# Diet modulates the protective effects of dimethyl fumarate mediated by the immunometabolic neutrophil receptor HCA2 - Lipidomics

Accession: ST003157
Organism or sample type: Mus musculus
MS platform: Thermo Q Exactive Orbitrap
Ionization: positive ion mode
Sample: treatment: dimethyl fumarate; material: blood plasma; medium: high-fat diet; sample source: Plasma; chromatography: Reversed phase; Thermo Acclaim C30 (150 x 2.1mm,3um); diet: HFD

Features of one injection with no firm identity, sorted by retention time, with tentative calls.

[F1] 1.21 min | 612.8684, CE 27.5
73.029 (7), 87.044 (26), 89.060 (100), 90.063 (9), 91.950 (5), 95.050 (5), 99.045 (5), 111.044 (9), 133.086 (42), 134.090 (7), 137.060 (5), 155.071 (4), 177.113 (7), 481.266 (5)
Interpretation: Fragments with one fitting formula: 89.060 C4H9O2+, 87.044 C4H7O2+, 73.029 C3H5O2+. Commonly read as 89.060 (polyethylene glycol unit), though other structures fit. Formula: undetermined. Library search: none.

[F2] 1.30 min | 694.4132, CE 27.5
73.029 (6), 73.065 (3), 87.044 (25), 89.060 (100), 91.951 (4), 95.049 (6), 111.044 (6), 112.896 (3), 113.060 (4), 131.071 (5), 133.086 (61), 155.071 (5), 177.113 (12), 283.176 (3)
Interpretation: Likely multiply charged ion. Another ion of the same compound would help confirm this. The spectrum may be mixed.

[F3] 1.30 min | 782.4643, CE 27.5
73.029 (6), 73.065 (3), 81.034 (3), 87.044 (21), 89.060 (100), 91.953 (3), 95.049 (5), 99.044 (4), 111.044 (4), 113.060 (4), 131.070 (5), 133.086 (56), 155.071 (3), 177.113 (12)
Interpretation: Likely multiply charged ion. Another ion of the same compound would help confirm this. The spectrum may be mixed.
